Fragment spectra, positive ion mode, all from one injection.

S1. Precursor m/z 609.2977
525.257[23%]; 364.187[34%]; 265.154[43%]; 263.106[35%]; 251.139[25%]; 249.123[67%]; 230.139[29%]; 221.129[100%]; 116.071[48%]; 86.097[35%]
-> Small ions: 116.071 C5H10NO2+, 86.097 C5H12N+. Possible markers: 86.097 (leucine or isoleucine immonium). No formula scored well. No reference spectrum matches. Observed at 97 s.

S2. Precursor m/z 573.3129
307.164[6%] C16H23N2O4+; 297.180[6%] C15H25N2O4+; 279.170[5%] C15H23N2O3+; 249.159[3%]; 216.123[15%] C10H18NO4+; 214.127[4%]; 213.123[100%] C10H17N2O3+; 198.112[5%] C10H16NO3+; 116.071[11%] C5H10NO2+; 70.065[22%] C4H8N+
-> Tentative composition C26H45N4O10+. Observed at 103 s.

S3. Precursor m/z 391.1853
373.175[14%] C20H25N2O5+; 343.165[67%] C19H23N2O4+; 244.097[22%] C14H14NO3+; 198.112[16%] C10H16NO3+; 182.117[17%] C10H16NO2+; 180.102[16%] C10H14NO2+; 150.091[100%] C9H12NO+; 149.023[28%] C8H5O3+; 120.081[10%] C8H10N+; 86.096[17%] C5H12N+
-> Tentative composition C20H27N2O6+. Observed at 94 s.

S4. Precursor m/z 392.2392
344.169[14%]; 343.165[30%]; 309.180[16%] C16H25N2O4+; 244.097[11%]; 243.170[49%] C12H23N2O3+; 198.112[11%] C10H16NO3+; 177.050[14%] C5H9N2O5+; 150.091[60%] C9H12NO+; 149.023[31%] C8H5O3+; 86.097[100%] C5H12N+
-> Tentative composition C17H34N3O7+. Another ion of the same compound would help confirm this. Observed at 105 s.

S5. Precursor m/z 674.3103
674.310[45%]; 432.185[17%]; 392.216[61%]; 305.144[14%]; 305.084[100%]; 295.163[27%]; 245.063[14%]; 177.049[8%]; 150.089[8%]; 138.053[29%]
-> No formula scored well. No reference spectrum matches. Observed at 101 s.

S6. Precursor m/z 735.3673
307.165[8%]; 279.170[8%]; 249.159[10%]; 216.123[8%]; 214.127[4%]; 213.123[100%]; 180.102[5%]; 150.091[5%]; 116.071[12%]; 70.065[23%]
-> Small ions: 116.071 C5H10NO2+, 70.065 C4H8N+. Possible markers: 70.065 (proline immonium). No formula scored well. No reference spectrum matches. Observed at 102 s.

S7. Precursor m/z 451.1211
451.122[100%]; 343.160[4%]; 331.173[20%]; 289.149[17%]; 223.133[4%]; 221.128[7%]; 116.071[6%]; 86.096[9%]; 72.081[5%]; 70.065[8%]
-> Small ions: 116.071 C5H10NO2+, 86.096 C5H12N+, 72.081 C4H10N+, 70.065 C4H8N+. Possible markers: 86.096 (leucine or isoleucine immonium), 70.065 (proline immonium). No formula scored well. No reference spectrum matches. Observed at 105 s.

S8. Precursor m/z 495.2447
411.203[67%]; 314.149[69%] C17H20N3O3+; 207.113[17%] C11H15N2O2+; 188.070[23%] C11H10NO2+; 130.065[18%] C9H8N+; 129.102[18%] C6H13N2O+; 86.097[19%] C5H12N+; 84.081[100%] C5H10N+; 82.065[36%] C5H8N+; 81.034[20%] C5H5O+
-> Likely formula C23H34N4O8 ([M+H]+, ion C23H35N4O8+). Observed at 95 s.

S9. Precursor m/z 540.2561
456.212[32%] C24H30N3O6+; 361.176[37%] C19H25N2O5+; 341.151[59%]; 313.154[100%] C18H21N2O3+; 280.117[30%] C14H18NO5+; 216.123[52%] C10H18NO4+; 214.086[23%] C13H12NO2+; 198.112[28%] C10H16NO3+; 150.091[34%] C9H12NO+; 116.071[60%] C5H10NO2+
-> Likely formula C25H37N3O10 ([M+H]+, ion C25H38N3O10+). Class: Carboxylic acids and derivatives. Observed at 104 s.
Possible structures for C25H37N3O10 [M+H]+ (probability): CC(C)C(NCC(=O)C(O)C(O)C(O)CO)C(=O)NC(Cc1ccc(O)cc1)C(=O)N1CCCC1C(=O)O (in silico): 0.11 | CC(C)C(NC(=O)C(Cc1ccc(O)cc1)NCC(=O)C(O)C(O)C(O)CO)C(=O)N1CCCC1C(=O)O (in silico): 0.06 | other: 0.83

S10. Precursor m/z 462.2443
378.203[37%] C19H28N3O5+; 301.175[18%] C14H25N2O5+; 293.149[15%]; 283.165[60%] C14H23N2O4+; 265.154[22%] C14H21N2O3+; 263.139[75%]; 235.144[100%] C13H19N2O2+; 212.128[18%] C11H18NO3+; 188.092[57%] C8H14NO4+; 116.071[50%] C5H10NO2+
-> Likely formula C20H35N3O9 ([M+H]+, ion C20H36N3O9+). Observed at 100 s.
Possible structures for C20H35N3O9 [M+H]+ (probability): CC(C)CC(NC(=O)C(C)NCC(=O)C(O)C(O)C(O)CO)C(=O)N1CCCC1C(=O)O (in silico): 0.07 | CCC(C)C(NC(=O)C(C)NCC(=O)C(O)C(O)C(O)CO)C(=O)N1CCCC1C(=O)O (in silico): 0.05 | other: 0.88

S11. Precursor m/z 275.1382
275.139[100%] precursor; 229.134[6%] C14H17N2O+; 188.070[71%] C11H10NO2+; 155.081[73%] C7H11N2O2+; 146.060[39%] C9H8NO+; 144.081[6%] C10H10N+; 144.066[6%] C6H10NO3+; 132.081[18%] C9H10N+; 121.065[57%] C8H9O+; 116.071[5%] C5H10NO2+
-> Likely formula C15H18N2O3 ([M+H]+, ion C15H19N2O3+). A better scan would help confirm this. Observed at 100 s.

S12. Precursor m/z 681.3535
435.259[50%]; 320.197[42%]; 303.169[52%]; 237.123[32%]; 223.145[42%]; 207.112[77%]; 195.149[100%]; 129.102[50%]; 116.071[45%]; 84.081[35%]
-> Small ions: 116.071 C5H10NO2+, 84.081 C5H10N+. Possible markers: 84.081 (lysine or pipecolate immonium). No formula scored well. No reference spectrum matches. Observed at 101 s.

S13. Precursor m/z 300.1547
283.175[22%]; 211.108[100%] C10H15N2O3+; 169.097[41%] C8H13N2O2+; 157.133[28%] C8H17N2O+; 156.138[22%] C9H18NO+; 141.102[27%] C7H13N2O+; 133.086[34%] C6H13O3+; 116.071[78%] C5H10NO2+; 89.060[62%] C4H9O2+; 86.096[30%] C5H12N+
-> Tentative composition C13H22N3O5+. The call may need more than this one scan. Observed at 102 s.

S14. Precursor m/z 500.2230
500.220[59%] precursor; 356.149[100%]; 338.173[14%]; 338.134[12%]; 268.092[23%] C11H14N3O5+; 251.136[16%] C11H20N2NaO3+; 116.071[19%] C5H10NO2+; 86.097[12%] C5H12N+; 72.081[38%] C4H10N+; 70.065[13%] C4H8N+
-> Tentative composition C20H35N3NaO10+. Observed at 106 s.
Possible structures for C20H35N3O10 [M+Na]+ (probability): CC(C)CC(NC(=O)C(CO)NCC(=O)C(O)C(O)C(O)CO)C(=O)N1CCCC1C(=O)O (in silico): 0.07 | CCC(C)C(NC(=O)C(CO)NCC(=O)C(O)C(O)C(O)CO)C(=O)N1CCCC1C(=O)O (in silico): 0.04 | other: 0.89

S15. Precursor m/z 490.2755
407.160[61%]; 406.233[46%] C21H32N3O5+; 311.196[77%] C16H27N2O4+; 291.170[82%]; 263.175[91%] C15H23N2O2+; 230.139[100%] C11H20NO4+; 216.123[49%] C10H18NO4+; 198.112[59%] C10H16NO3+; 120.081[54%] C8H10N+; 116.071[49%] C5H10NO2+
-> Likely formula C22H39N3O9 ([M+H]+, ion C22H40N3O9+). Observed at 100 s.

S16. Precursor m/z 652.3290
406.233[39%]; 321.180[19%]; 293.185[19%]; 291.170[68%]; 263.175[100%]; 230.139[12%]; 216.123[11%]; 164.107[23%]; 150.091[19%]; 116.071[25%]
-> Small ions: 164.107 C10H14NO+, 150.091 C9H12NO+, 116.071 C5H10NO2+. No formula scored well. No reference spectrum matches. Observed at 95 s.

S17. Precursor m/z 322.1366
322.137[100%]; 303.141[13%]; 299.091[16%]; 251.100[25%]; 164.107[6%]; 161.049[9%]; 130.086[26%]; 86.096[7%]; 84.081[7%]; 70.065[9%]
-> Small ions: 130.086 C6H12NO2+, 86.096 C5H12N+, 84.081 C5H10N+, 70.065 C4H8N+. Possible markers: 86.096 (leucine or isoleucine immonium), 84.081 (lysine or pipecolate immonium), 70.065 (proline immonium). No formula scored well. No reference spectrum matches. Observed at 102 s.

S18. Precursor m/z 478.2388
394.234[64%]; 299.159[46%] C14H23N2O5+; 279.133[72%]; 277.190[89%] C16H25N2O2+; 251.139[100%] C13H19N2O3+; 230.139[61%] C11H20NO4+; 212.128[54%] C11H18NO3+; 164.107[65%] C10H14NO+; 116.071[88%] C5H10NO2+; 86.096[45%] C5H12N+
-> Likely formula C20H35N3O10 ([M+H]+, ion C20H36N3O10+). Observed at 94 s.
Possible structures for C20H35N3O10 [M+H]+ (probability): CC(C)CC(NC(=O)C(CO)NCC(=O)C(O)C(O)C(O)CO)C(=O)N1CCCC1C(=O)O (in silico): 0.07 | CCC(C)C(NC(=O)C(CO)NCC(=O)C(O)C(O)C(O)CO)C(=O)N1CCCC1C(=O)O (in silico): 0.03 | other: 0.90

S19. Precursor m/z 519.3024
435.260[51%]; 350.207[32%] C20H30O5+•; 320.197[45%] C19H28O4+•; 255.134[45%] C12H19N2O4+; 237.123[31%] C12H17N2O3+; 207.113[100%] C11H15N2O2+; 195.149[72%] C11H19N2O+; 129.102[68%] C6H13N2O+; 116.071[43%] C5H10NO2+; 84.081[70%] C5H10N+
-> Likely formula C23H42N4O9 ([M+H]+, ion C23H43N4O9+). Observed at 100 s.

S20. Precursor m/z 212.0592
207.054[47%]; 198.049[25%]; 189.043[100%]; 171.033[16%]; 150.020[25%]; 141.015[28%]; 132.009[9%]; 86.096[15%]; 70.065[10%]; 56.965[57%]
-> Small ions: 86.096 C5H12N+, 70.065 C4H8N+. Possible markers: 86.096 (leucine or isoleucine immonium). No formula scored well. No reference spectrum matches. Observed at 102 s.

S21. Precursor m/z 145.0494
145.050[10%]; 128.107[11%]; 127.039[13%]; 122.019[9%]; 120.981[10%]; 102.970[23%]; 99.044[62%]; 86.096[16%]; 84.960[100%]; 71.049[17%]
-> Neutral losses: H2O to 127.039, CH2O2 to 99.044, C2H2O3 to 71.049. Small ions: 127.039 C6H7O3+, 99.044 C5H7O2+, 71.049 C4H7O+. No formula scored well. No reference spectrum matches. Observed at 99 s.

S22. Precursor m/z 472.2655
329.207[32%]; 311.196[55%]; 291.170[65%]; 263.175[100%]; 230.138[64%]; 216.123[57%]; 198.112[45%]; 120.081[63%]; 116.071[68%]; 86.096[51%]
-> Small ions: 120.081 C8H10N+, 116.071 C5H10NO2+, 86.096 C5H12N+. Possible markers: 120.081 (phenylalanine immonium), 86.096 (leucine or isoleucine immonium). No formula scored well. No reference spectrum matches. Observed at 106 s.

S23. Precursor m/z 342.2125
297.154[47%] C12H25O8+; 150.091[46%] C9H12NO+; 133.086[38%] C6H13O3+; 116.071[58%]; 103.039[100%] C4H7O3+; 89.060[65%] C4H9O2+; 87.044[26%] C4H7O2+; 86.096[31%]; 85.028[31%] C4H5O2+; 70.065[34%]
-> Tentative composition C14H32NO8+. A better scan would help confirm this. Observed at 95 s.

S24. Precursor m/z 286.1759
206.018[3%]; 171.113[5%] C8H15N2O2+; 143.118[37%] C7H15N2O+; 117.074[3%]; 116.071[100%] C5H10NO2+; 105.070[2%]; 86.096[27%] C5H12N+; 84.081[2%]; 72.081[3%]; 70.065[21%] C4H8N+
-> Tentatively Ala-Val-Pro, CC(N)C(=O)NC(C(=O)N1CCCC1C(=O)O)C(C)C or a related isomer (C13H23N3O4, [M+H]+). Observed at 106 s.
Possible structures for C13H23N3O4 [M+H]+ (probability): Ala-Val-Pro, CC(N)C(=O)NC(C(=O)N1CCCC1C(=O)O)C(C)C: 0.46 | Val-Ala-Pro, CC(NC(=O)C(N)C(C)C)C(=O)N1CCCC1C(=O)O: 0.04 | CC(C)CC(N)C(=O)NCC(=O)N1CCCC1C(=O)O: 0.04 | other: 0.46

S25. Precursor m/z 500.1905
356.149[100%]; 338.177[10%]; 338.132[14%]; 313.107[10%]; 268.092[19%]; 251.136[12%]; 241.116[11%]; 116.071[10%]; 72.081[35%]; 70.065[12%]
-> Small ions: 116.071 C5H10NO2+, 72.081 C4H10N+, 70.065 C4H8N+. No formula scored well. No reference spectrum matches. Observed at 105 s.

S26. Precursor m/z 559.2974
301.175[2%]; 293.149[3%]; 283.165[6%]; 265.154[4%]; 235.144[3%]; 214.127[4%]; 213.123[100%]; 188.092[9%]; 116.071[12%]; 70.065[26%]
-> Small ions: 116.071 C5H10NO2+, 70.065 C4H8N+. Possible markers: 70.065 (proline immonium). Tentative formulas, best first: C25H43N4O10+ 0.13. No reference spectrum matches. Observed at 95 s.

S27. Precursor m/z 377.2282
323.196[100%] C17H27N2O4+; 235.144[92%]; 164.107[44%] C10H14NO+; 136.076[47%] C8H10NO+; 120.081[51%] C8H10N+; 116.071[83%] C5H10NO2+; 112.076[56%] C6H10NO+; 86.096[47%] C5H12N+; 72.081[38%] C4H10N+; 70.065[47%] C4H8N+
-> Likely formula C17H32N2O7 ([M+H]+, ion C17H33N2O7+). A better scan would help confirm this. Observed at 103 s.

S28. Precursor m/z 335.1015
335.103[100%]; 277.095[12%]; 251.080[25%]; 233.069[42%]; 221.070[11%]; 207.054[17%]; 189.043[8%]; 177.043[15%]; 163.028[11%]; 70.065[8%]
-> Likely metal adduct ion. Observed at 97 s.

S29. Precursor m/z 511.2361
511.236[100%] precursor; 392.215[9%]; 350.207[5%]; 349.183[27%] C14H30NaO8+; 339.123[8%]; 295.162[4%]; 270.131[4%]; 224.059[7%]; 206.049[4%]; 138.053[6%]
-> Likely formula C20H40O13 ([M+Na]+, ion C20H40NaO13+). Another ion of the same compound would help confirm this. Observed at 103 s.

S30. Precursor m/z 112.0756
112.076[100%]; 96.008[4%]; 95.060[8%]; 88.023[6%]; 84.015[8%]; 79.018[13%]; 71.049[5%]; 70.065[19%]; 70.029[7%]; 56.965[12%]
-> Composition C6H10NO+; not identified further. Observed at 101 s.

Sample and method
Species: Homo sapiens
Mass spectrometer: Q Exactive
Study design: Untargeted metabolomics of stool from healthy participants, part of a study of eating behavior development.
Run details: extract: ethanol-water (9:1); material: stool; method: C18 RP-UHPLC, Q Exactive, positive mode; clinical group: healthy
Title: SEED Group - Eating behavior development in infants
Keywords: Metabolomics
